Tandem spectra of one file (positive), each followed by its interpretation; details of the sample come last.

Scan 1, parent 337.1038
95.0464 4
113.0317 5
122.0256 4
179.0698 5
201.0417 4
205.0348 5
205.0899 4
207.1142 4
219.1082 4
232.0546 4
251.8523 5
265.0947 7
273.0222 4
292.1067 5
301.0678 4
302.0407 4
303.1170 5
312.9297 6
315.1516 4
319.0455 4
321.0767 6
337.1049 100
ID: Tentative composition C18H18NaO5+. This scan alone may not settle the call. Observed at 166 s.

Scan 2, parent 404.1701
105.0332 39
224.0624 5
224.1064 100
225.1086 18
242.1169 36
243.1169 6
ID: Tentatively O=C(NCC(OC1OC(CO)C(O)C(O)C1O)c1ccccc1)c1ccccc1 or a related isomer (C21H25NO7, [M+H]+). Observed at 166 s.
Peak assignments: m/z 105.0332 C7H5O+; m/z 224.1064 C15H14NO+; m/z 242.1169 C15H16NO2+; m/z 243.1169 C19H15+
Ranked candidates for C21H25NO7 [M+H]+: O=C(NCC(OC1OC(CO)C(O)C(O)C1O)c1ccccc1)c1ccccc1 0.67; other 0.33

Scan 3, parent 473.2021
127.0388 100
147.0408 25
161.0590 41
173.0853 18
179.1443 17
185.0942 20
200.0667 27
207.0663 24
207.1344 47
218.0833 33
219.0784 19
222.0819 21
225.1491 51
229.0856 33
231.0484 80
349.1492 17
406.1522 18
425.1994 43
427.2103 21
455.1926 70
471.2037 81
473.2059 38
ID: Tentative composition C22H33O11+. Observed at 164 s.

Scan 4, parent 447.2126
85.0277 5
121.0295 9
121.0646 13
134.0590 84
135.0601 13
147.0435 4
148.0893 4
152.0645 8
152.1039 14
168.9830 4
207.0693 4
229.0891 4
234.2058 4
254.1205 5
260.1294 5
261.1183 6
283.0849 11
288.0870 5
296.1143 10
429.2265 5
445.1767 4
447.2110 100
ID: Ion C23H31N2O7+, likely [M+H]+ of C23H30N2O7; structure open. Class: Benzene and substituted derivatives. This scan alone may not settle the call. Observed at 162 s.
Peak assignments: m/z 85.0277 C4H5O2+; m/z 121.0646 C8H9O+; m/z 134.0590 C8H8NO+; m/z 147.0435 C9H7O2+; m/z 254.1205 C9H20NO7+; m/z 288.0870 C15H14NO5+; m/z 447.2110 precursor
Ranked candidates for C23H30N2O7 [M+H]+: CNCCc1ccc(OC2OC(COC(=O)c3ccccc3NC)C(O)C(O)C2O)cc1 (in silico) 0.16; other 0.84

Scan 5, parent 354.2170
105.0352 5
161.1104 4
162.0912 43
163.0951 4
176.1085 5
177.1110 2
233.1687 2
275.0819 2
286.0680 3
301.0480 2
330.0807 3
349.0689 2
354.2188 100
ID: Ion C21H28N3O2+, likely [M+H]+ of C21H27N3O2; structure open. Observed at 163 s.
Peak assignments: m/z 162.0912 C10H12NO+; m/z 354.2188 precursor
Ranked candidates for C21H27N3O2 [M+H]+: N-[4-(3-benzamidopropylamino)butyl]benzamide, O=C(NCCCCNCCCNC(=O)c1ccccc1)c1ccccc1 0.38; N-[4-[3-aminopropyl(benzoyl)amino]butyl]benzamide, NCCCN(CCCCNC(=O)c1ccccc1)C(=O)c1ccccc1 0.10; N-[3-[3-benzamidopropyl(methyl)amino]propyl]benzamide, CN(CCCNC(=O)c1ccccc1)CCCNC(=O)c1ccccc1 0.04; other 0.48

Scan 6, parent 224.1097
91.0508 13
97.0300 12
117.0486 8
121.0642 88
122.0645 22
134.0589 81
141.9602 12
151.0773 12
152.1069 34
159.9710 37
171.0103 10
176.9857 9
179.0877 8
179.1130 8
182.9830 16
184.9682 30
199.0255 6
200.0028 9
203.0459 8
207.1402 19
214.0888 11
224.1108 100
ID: Composition C12H18NOS+; not identified further. This scan alone may not settle the call. Observed at 162 s.

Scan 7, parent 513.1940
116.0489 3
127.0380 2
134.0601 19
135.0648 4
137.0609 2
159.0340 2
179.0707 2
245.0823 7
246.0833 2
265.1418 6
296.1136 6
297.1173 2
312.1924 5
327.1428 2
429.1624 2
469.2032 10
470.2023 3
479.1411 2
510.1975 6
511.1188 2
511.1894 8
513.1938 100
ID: Tentative composition C22H34NaO12+. This ion alone may not settle the call. Observed at 163 s.

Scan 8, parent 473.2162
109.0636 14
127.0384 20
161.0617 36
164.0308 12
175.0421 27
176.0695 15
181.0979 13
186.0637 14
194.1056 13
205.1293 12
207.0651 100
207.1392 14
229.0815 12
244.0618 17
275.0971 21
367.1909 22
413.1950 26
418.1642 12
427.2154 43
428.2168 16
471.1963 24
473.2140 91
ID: Tentative composition C26H33O8+. This scan alone may not settle the call. Observed at 168 s.

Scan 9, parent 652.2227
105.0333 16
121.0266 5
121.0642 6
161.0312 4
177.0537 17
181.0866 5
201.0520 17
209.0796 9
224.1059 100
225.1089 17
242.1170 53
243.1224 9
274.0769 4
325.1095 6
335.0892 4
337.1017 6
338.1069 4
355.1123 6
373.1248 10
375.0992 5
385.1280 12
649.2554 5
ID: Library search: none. Tentative formulas, best first: C30H38NO15+ (score 0.41, explains 91%). Observed at 167 s.

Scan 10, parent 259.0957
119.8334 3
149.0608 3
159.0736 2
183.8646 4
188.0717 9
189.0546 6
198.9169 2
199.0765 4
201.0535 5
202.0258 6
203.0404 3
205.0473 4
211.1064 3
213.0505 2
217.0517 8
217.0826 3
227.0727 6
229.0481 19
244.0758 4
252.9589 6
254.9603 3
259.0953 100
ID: Tentative composition C15H15O4+. Observed at 161 s.

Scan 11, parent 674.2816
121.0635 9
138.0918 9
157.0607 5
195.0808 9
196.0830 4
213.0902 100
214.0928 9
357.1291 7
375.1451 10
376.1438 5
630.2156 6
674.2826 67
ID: Tentative composition C34H44NO13+. Observed at 167 s.
Peak assignments: m/z 121.0635 C8H9O+; m/z 138.0918 C8H12NO+; m/z 195.0808 C14H11O+; m/z 213.0902 C14H13O2+; m/z 357.1291 C20H21O6+; m/z 376.1438 C12H26NO12+; m/z 630.2156 C31H36NO13+ (C3H8 lost); m/z 674.2826 precursor

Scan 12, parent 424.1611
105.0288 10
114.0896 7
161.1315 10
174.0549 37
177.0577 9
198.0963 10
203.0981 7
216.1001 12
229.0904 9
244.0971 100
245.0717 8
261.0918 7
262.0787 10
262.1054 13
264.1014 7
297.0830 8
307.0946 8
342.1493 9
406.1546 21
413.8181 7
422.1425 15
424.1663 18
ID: Tentative composition C20H26NO9+. This scan alone may not settle the call. Observed at 165 s.
Peak assignments: m/z 114.0896 C6H12NO+; m/z 161.1315 C12H17+; m/z 174.0549 C10H8NO2+; m/z 198.0963 C6H16NO6+; m/z 216.1001 C13H14NO2+; m/z 229.0904 C7H17O8+; m/z 244.0971 C14H14NO3+; m/z 261.0918 C18H13O2+; m/z 262.1054 C14H16NO4+; m/z 264.1014 C17H14NO2+; m/z 307.0946 C19H15O4+

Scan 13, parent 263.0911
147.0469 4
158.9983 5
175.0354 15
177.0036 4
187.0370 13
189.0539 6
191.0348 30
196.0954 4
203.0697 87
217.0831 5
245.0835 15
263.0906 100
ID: Composition C14H15O5+; not identified further. This scan alone may not settle the call. Observed at 166 s.
Peak assignments: m/z 187.0370 C11H7O3+ (C3H8O2 lost); m/z 189.0539 C11H9O3+ (C3H6O2 lost); m/z 203.0697 C12H11O3+ (C2H4O2 lost); m/z 217.0831 C13H13O3+ (CH2O2 lost); m/z 263.0906 precursor
Ranked candidates for C14H14O5 [M+H]+: Khellactone, CC1(C)Oc2ccc3ccc(=O)oc3c2C(O)C1O 0.23; CC1(C)Oc2ccc3c(=O)ccoc3c2C(O)C1O 0.08; Rutaretin, CC(C)(O)C1Cc2cc3ccc(=O)oc3c(O)c2O1 0.06; CC1(C)Oc2cc3oc(=O)ccc3cc2C(O)C1O 0.06; other 0.57

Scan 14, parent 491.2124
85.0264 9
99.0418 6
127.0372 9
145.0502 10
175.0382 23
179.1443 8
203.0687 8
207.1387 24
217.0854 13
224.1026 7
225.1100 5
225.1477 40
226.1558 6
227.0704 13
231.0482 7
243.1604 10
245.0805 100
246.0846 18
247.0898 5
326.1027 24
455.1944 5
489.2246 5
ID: Tentative composition C22H35O12+. Observed at 164 s.
Peak assignments: m/z 127.0372 C6H7O3+; m/z 145.0502 C6H9O4+; m/z 175.0382 C10H7O3+; m/z 203.0687 C12H11O3+; m/z 207.1387 C13H19O2+; m/z 217.0854 C13H13O3+; m/z 225.1100 C12H17O4+; m/z 225.1477 C13H21O3+; m/z 227.0704 C14H11O3+; m/z 231.0482 C9H11O7+; m/z 245.0805 C14H13O4+

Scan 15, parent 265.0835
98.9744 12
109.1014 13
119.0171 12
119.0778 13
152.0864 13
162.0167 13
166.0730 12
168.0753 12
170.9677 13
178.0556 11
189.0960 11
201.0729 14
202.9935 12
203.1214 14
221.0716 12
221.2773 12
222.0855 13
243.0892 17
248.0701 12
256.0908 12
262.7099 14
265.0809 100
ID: Composition C15H14NaO3+; not identified further. This ion alone may not settle the call. Some main peaks are unassigned, so the spectrum may be mixed. Observed at 164 s.

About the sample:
Organism: Citrus sinensis
Mass spectrometer: maXis 4G
Preparation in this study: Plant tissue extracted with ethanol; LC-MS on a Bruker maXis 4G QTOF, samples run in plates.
Material: Roots
Health: Sick
Genotype: rootstock: Swingle
Hlb disease rating: 5
Strain: Valencia
Dataset: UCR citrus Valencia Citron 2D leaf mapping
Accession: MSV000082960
